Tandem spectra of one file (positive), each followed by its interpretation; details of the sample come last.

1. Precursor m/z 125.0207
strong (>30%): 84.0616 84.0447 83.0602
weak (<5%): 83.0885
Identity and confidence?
The ion is C4H6NaO3+. This ion alone may not settle the call. Much of the strong signal is not assigned to this ion. RT 14.6 min.

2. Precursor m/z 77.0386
strong (>30%): 51.0225 [C4H3+ (C2H2 lost)]
medium (5-30%): 51.1868 50.0153 [C4H2+•]
weak (<5%): 51.2855
Which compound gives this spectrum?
Tentative composition C6H5+. (p = 0.89). RT 18.5 min.

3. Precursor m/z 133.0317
strong (>30%): 87.0265 [C4H7S+ (CH2O2 lost)] 72.0028 61.0113 [C2H5S+ (C3H4O2 lost)] 53.0379 [C4H5+ (CH4O2S lost)] 45.0333 [C2H5O+ (C3H4OS lost)]
medium (5-30%): 133.0330 [C5H9O2S+ (precursor)] 85.0105 [C4H5S+ (CH4O2 lost)] 57.0321 49.0100 [CH5S+ (C4H4O2 lost)] 44.9793 [CHS+ (C4H8O2 lost)]
Which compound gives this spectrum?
Tentative composition C5H9O2S+. (p = 0.82). RT 21.9 min.
Possible structures for C5H8O2S [M+H]+ (probability): 13% 2,4-dimethyl-1,3-oxathiolan-5-one, CC1OC(=O)C(C)S1 | 4% THTC, O=C(O)C1CCCS1 | 83% not listed

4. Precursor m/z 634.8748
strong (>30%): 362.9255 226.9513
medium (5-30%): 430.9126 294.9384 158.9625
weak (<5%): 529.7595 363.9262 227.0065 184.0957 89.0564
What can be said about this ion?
Reads as inorganic or metal-containing ion. (p = 0.80). RT 16.0 min.

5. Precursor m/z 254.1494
strong (>30%): 208.1435 [C11H18N3O+ (CH2O2 lost)] 156.0751 110.0702 [C5H8N3+]
medium (5-30%): 254.1530 193.1321 177.0669 112.0841 105.0697 [C8H9+] 68.0496 [C4H6N+] 43.0190
Annotation?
C12H20N3O3+; most likely C12H19N3O3 as [M+H]+. No structure assigned. This scan alone may not settle the call. (p = 0.87). RT 21.4 min.
Possible structures for C12H19N3O3 [M+H]+ (probability): 9% 2-(hexanoylamino)-3-(1H-imidazol-5-yl)propanoic acid, CCCCCC(=O)NC(Cc1cnc[nH]1)C(=O)O | 7% CC(C)CCC(=O)NC(Cc1cnc[nH]1)C(=O)O (in silico) | 3% 2-(2-ethylbutanoylamino)-3-(1H-imidazol-5-yl)propanoic acid, CCC(CC)C(=O)NC(Cc1cnc[nH]1)C(=O)O | 3% O=C(O)C(Cc1cnc[nH]1)NC1CCCCC1O | 78% not listed

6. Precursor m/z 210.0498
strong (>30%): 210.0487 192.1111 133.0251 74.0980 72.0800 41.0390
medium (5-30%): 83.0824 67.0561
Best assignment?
Small ions: 41.0390 C3H5+. RT 16.6 min.

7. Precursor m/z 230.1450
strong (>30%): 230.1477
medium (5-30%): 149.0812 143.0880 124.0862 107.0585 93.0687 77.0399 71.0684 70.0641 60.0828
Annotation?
Unknown. RT 17.4 min.

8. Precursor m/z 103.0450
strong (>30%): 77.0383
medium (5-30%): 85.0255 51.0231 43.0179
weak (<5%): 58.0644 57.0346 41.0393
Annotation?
No annotation. RT 16.7 min.

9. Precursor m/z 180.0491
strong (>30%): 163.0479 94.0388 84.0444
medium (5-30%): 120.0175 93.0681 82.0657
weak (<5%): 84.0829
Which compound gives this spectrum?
Small ions: 82.0657 C5H8N+. RT 21.5 min.

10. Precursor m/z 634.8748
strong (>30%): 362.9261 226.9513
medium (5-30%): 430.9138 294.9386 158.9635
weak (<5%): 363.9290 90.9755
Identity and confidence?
Reads as inorganic or metal-containing ion. (p = 0.80). RT 14.8 min.

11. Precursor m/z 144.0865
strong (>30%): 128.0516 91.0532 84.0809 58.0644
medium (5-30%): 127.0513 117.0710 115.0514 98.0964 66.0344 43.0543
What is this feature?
Unknown. RT 18.4 min.

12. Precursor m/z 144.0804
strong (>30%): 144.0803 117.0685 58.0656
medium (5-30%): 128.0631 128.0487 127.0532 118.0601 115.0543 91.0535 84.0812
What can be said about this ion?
The ion is C10H10N+. This scan alone may not settle the call. RT 19.3 min.

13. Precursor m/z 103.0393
strong (>30%): 85.0277 [C4H5O2+ (H2O lost)] 77.0386 57.0339 [C3H5O+ (CH2O2 lost)] 43.0180 [C2H3O+ (C2H4O2 lost)]
medium (5-30%): 103.0386 [C4H7O3+ (precursor)] 60.0757
weak (<5%): 61.0294 59.0727 47.0120 41.0386
Identity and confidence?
Tentatively Acetoacetic acid, CC(=O)CC(=O)O (C4H6O3, [M+H]+). (p = 0.61). RT 15.1 min.
Possible structures for C4H6O3 [M+H]+ (probability): 61% Acetoacetic acid, CC(=O)CC(=O)O | 39% not listed

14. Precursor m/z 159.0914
strong (>30%): 142.0651 [C10H8N+ (NH3 lost)] 132.0804 [C9H10N+ (HCN lost)] 130.0648 [C9H8N+ (CH3N lost)] 115.0536 [C9H7+ (CH4N2 lost)]
medium (5-30%): 159.0907 [C10H11N2+ (precursor)] 117.0565 [C8H7N+•] 105.0705 [C8H9+ (C2H2N2 lost)]
weak (<5%): 142.0492 140.0484 54.0336
Which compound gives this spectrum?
C10H11N2+; most likely C10H10N2 as [M+H]+. No structure assigned. (p = 0.80). RT 19.4 min.
Possible structures for C10H10N2 [M+H]+ (probability): 15% 1,2,3,4-tetrahydropyrrolo[2,3-b]indole, c1ccc2c3c([nH]c2c1)NCC3 | 85% not listed

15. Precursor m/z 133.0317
strong (>30%): 87.0257 [C4H7S+ (CH2O2 lost)] 61.0106 [C2H5S+ (C3H4O2 lost)] 53.0393 [C4H5+ (CH4O2S lost)] 49.0116 45.0336 [C2H5O+ (C3H4OS lost)] 44.9789 [CHS+ (C4H8O2 lost)]
medium (5-30%): 118.0632 85.0260 77.0372 72.0036
What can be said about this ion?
Tentative composition C5H9O2S+. (p = 0.82). RT 20.7 min.
Possible structures for C5H8O2S [M+H]+ (probability): 12% 2,4-dimethyl-1,3-oxathiolan-5-one, CC1OC(=O)C(C)S1 | 4% THTC, O=C(O)C1CCCS1 | 84% not listed

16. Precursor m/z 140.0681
strong (>30%): 96.0781 [C4H11NNa+ (CO2 lost)] 81.0556
medium (5-30%): 122.0687 109.0493 82.0245 79.0531 70.0284 [C3H4NO+ (C2H7NaO lost)] 58.0640 52.9982 45.0340 [C2H5O+ (C3H6NNaO lost)]
Which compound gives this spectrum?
C5H11NNaO2+; most likely C5H11NO2 as [M+Na]+. No structure assigned. This scan alone may not settle the call. (p = 0.78). RT 20.7 min.

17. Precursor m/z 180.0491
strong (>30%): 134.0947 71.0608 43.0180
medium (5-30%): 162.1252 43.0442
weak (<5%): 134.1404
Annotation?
Small ions: 43.0180 C2H3O+. RT 19.8 min.

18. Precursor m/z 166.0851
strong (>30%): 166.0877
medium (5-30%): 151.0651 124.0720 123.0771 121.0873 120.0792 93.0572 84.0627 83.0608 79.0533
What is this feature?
Mass differences fit CH2O2 to 120.0792. RT 21.2 min.

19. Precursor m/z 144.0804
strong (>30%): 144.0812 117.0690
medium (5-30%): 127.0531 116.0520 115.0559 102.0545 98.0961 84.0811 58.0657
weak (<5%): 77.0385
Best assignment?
The ion is C10H10N+. This scan alone may not settle the call. RT 19.8 min.

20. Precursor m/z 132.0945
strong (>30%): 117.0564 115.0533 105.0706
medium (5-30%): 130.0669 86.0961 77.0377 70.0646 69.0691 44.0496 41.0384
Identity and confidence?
Unknown. RT 19.9 min.

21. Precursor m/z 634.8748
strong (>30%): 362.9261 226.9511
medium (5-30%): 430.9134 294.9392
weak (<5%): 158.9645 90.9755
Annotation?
Reads as inorganic or metal-containing ion. (p = 0.80). RT 15.5 min.

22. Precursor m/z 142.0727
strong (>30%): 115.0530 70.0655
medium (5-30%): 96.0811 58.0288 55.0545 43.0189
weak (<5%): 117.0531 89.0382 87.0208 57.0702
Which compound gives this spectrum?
Small ions: 96.0811 C6H10N+, 70.0655 C4H8N+. RT 19.9 min.

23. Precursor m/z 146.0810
strong (>30%): 118.0648 100.0747 [C5H10NO+ (CH2O2 lost)] 91.0551 82.0653 [C5H8N+ (CH2O2 + H2O lost)]
medium (5-30%): 128.0659 87.0422 60.0547 55.0545 [C4H7+ (C2H5NO3 lost)] 43.0185 [C2H3O+]
weak (<5%): 100.1108
Best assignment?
C6H12NO3+; most likely C6H11NO3 as [M+H]+. No structure assigned. This scan alone may not settle the call. (p = 0.88). RT 20.4 min.

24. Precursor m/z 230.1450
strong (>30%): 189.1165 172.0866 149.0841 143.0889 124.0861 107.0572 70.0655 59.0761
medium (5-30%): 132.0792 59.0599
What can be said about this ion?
No confident match or formula. RT 16.6 min.

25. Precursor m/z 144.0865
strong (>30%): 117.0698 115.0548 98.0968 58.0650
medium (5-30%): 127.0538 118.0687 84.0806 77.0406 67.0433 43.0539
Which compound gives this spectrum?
Small ions: 98.0968 C6H12N+. RT 18.9 min.

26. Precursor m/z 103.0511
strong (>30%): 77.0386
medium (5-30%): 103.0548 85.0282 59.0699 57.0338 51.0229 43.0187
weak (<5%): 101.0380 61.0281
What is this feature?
Small ions: 57.0338 C3H5O+, 51.0229 C4H3+. RT 17.1 min.

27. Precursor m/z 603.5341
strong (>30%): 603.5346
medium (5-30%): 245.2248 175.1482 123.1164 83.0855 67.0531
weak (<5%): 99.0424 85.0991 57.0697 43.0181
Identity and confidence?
Tentative composition C39H71O4+. RT 18.6 min.

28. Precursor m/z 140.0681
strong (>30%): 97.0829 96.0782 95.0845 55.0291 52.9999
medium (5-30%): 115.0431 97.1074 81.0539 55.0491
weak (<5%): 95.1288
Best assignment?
Tentative composition C5H11NNaO2+. Much of the strong signal is not assigned to this ion. RT 21.2 min.

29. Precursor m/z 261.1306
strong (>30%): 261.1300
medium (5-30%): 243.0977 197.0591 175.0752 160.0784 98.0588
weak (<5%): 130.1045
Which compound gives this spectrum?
The ion is C10H22NaO6+. This ion alone may not settle the call. RT 19.7 min.

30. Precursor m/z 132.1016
strong (>30%): 86.0956 [C5H12N+ (CH2O2 lost)] 44.0503 [C2H6N+ (C4H8O2 lost)]
medium (5-30%): 132.1022 [C6H14NO2+ (precursor)] 104.0575 88.0745 69.0684 59.0721 43.0527 42.0340 [C2H4N+ (C4H10O2 lost)] 41.0378 [C3H5+ (C3H9NO2 lost)]
Identity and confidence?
C6H14NO2+; most likely C6H13NO2 as [M+H]+. No structure assigned. The call may need more than this one scan. (p = 0.70). RT 16.6 min.
Possible structures for C6H13NO2 [M+H]+ (probability): 47% Isoleucine, CCC(C)C(N)C(=O)O | 11% Leucine, CC(C)CC(N)C(=O)O | 42% not listed

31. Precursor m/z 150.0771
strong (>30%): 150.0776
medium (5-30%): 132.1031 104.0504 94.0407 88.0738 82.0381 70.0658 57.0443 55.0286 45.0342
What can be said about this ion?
C6H8N5+; most likely C6H7N5 as [M+H]+. No structure assigned. RT 19.5 min.

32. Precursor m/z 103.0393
strong (>30%): 77.0385 43.0183 [C2H3O+ (C2H4O2 lost)]
medium (5-30%): 72.0800 61.0286 [C2H5O2+ (C2H2O lost)] 59.0724 57.0329 [C3H5O+ (CH2O2 lost)] 51.0231
weak (<5%): 41.0391
Best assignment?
The ion is C4H7O3+. (p = 0.99). RT 16.3 min.

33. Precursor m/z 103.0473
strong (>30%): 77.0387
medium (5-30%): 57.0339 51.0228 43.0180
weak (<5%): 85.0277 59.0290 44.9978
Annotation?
Unknown. RT 16.8 min.

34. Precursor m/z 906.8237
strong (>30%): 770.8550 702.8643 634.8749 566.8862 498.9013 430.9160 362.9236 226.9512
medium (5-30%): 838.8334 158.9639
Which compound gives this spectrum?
Likely salt cluster ion: C13H13O26Na14+. (p = 0.70). RT 15.2 min.

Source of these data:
Sample origin: Homo sapiens
Acquired on: 6545 Q-TOF LC/MS
Study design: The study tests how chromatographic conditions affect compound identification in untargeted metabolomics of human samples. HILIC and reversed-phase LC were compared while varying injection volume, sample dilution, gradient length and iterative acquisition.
This injection: dose: 10 uL injection
Data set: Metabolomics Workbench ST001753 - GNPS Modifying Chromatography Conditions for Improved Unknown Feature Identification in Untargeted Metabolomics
